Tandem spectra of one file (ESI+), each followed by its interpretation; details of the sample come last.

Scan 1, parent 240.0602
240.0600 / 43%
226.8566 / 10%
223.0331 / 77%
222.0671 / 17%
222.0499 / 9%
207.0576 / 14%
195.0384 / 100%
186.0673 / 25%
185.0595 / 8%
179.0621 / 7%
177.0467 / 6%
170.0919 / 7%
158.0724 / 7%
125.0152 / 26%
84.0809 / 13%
Probably not a sample metabolite as such: calcium adduct ion, CaC9H16N2OS+. Estimated probability 0.75. Energy setting: 30.

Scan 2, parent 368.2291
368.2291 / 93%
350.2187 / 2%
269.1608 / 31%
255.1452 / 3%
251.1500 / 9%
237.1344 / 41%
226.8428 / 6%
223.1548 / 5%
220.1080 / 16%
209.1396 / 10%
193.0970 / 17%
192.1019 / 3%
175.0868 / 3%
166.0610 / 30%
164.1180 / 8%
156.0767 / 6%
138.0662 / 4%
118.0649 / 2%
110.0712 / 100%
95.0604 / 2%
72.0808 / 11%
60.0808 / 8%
[M+H]+ of C17H29N5O4; a weak lead is CC(C)CC(NC(=O)C(Cc1cnc[nH]1)NC(=O)C(N)C(C)C)C(=O)O or something close to it. Class: Polypeptides. Estimated probability 0.52. Energy setting: 30.
Assigned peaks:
m/z 60.0808 C3H10N+
m/z 72.0808 C4H10N+
m/z 110.0712 C5H8N3+
m/z 156.0767 C6H10N3O2+
m/z 164.1180 C9H14N3+
m/z 166.0610 C7H8N3O2+
m/z 193.0970 C10H13N2O2+
m/z 209.1396 C10H17N4O+
m/z 220.1080 C11H14N3O2+
m/z 223.1548 C11H19N4O+
m/z 237.1344 C11H17N4O2+
m/z 251.1500 C12H19N4O2+
m/z 269.1608 C12H21N4O3+ (loss of C5H9NO)
m/z 368.2291 precursor
Candidates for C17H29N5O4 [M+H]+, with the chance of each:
CCC(C)C(NC(=O)C(Cc1cnc[nH]1)NC(=O)C(N)C(C)C)C(=O)O, p=12%
CC(C)CC(NC(=O)C(Cc1cnc[nH]1)NC(=O)C(N)C(C)C)C(=O)O, p=12%
something else, p=76%

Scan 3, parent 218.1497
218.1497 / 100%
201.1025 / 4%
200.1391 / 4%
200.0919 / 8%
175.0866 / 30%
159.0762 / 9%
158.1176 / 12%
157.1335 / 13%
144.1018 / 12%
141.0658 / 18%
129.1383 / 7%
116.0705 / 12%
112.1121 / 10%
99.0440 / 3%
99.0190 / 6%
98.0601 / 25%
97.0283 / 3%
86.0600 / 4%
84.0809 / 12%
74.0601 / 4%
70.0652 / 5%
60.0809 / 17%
Composition C9H20N3O3+; not identified further. Estimated probability 0.91. Energy setting: 30.
Assigned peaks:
m/z 60.0809 C3H10N+
m/z 70.0652 C4H8N+
m/z 74.0601 C3H8NO+
m/z 84.0809 C5H10N+
m/z 86.0600 C4H8NO+
m/z 97.0283 C5H5O2+
m/z 98.0601 C5H8NO+
m/z 99.0190 C3H3N2O2+
m/z 99.0440 C5H7O2+
m/z 112.1121 C7H14N+
m/z 116.0705 C5H10NO2+
m/z 129.1383 C7H17N2+ (loss of C2H3NO3)
m/z 141.0658 C6H9N2O2+ (loss of C3H11NO)
m/z 144.1018 C7H14NO2+ (loss of C2H6N2O)
m/z 157.1335 C8H17N2O+ (loss of CH3NO2)
m/z 158.1176 C8H16NO2+ (loss of CH4N2O)
m/z 159.0762 C6H11N2O3+ (loss of C3H9N)
m/z 200.1391 C9H18N3O2+ (loss of H2O)
m/z 218.1497 precursor

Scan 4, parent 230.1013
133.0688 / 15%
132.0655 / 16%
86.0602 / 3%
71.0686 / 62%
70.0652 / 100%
By mass alone: 132.0655 C5H10NO3+, 70.0652 C4H8N+. Commonly read as 70.0652 (proline immonium), though other structures fit. No confident formula. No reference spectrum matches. Energy setting: 30.

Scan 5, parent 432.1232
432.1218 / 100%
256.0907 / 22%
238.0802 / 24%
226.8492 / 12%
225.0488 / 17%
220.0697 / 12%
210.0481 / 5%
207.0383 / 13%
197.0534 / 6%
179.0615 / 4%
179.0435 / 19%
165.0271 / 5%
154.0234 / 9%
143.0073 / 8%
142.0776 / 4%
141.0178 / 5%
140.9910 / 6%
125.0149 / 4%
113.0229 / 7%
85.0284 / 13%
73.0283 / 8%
Tentative composition C19H25ClNO8+. What was isolated is the M+2 isotope of that ion. Energy setting: 30.

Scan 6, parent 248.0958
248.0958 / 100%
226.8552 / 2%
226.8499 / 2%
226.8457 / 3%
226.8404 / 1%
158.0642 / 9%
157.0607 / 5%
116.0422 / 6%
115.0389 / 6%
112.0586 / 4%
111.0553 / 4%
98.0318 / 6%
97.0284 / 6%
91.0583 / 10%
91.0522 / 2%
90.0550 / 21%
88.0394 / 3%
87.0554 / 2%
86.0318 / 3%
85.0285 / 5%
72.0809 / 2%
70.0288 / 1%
C9H15N2O6+; most likely C9H14N2O6 as [M+H]+. No structure assigned. Class: Carboxylic acids and derivatives. What was isolated is the M+1 isotope of that ion. Estimated probability 0.90. Energy setting: 30.

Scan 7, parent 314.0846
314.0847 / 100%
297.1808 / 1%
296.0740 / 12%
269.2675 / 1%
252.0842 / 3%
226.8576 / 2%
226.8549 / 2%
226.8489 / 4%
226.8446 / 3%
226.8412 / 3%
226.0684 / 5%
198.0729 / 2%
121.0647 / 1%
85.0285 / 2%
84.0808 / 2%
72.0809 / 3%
Tentative composition C11H17NNaO8+. Estimated probability 0.79. Energy setting: 30.
Assigned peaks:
m/z 72.0809 C4H10N+
m/z 84.0808 C5H10N+
m/z 85.0285 C4H5O2+
m/z 121.0647 C8H9O+
m/z 198.0729 C7H13NNaO4+
m/z 226.0684 C8H13NNaO5+ (loss of C3H4O3)
m/z 252.0842 C10H15NNaO5+ (loss of CH2O3)
m/z 296.0740 C11H15NNaO7+ (loss of H2O)
m/z 314.0847 precursor

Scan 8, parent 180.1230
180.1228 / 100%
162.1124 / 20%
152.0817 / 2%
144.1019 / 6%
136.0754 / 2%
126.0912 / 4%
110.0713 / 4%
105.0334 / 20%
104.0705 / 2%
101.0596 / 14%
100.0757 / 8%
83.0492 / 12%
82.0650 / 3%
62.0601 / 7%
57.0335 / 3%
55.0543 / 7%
C7H18NO4+; most likely C7H17NO4 as [M+H]+. No structure assigned. Estimated probability 0.83. Energy setting: 30.
Assigned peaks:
m/z 55.0543 C4H7+
m/z 57.0335 C3H5O+
m/z 62.0601 C2H8NO+
m/z 82.0650 C5H8N+ (loss of C2H10O4)
m/z 83.0492 C5H7O+ (loss of C2H11NO3)
m/z 100.0757 C5H10NO+ (loss of C2H8O3)
m/z 101.0596 C5H9O2+ (loss of C2H9NO2)
m/z 104.0705 C4H10NO2+ (loss of C3H8O2)
m/z 126.0912 C7H12NO+ (loss of 3 H2O)
m/z 144.1019 C7H14NO2+ (loss of 2 H2O)
m/z 162.1124 C7H16NO3+ (loss of H2O)
m/z 180.1228 precursor
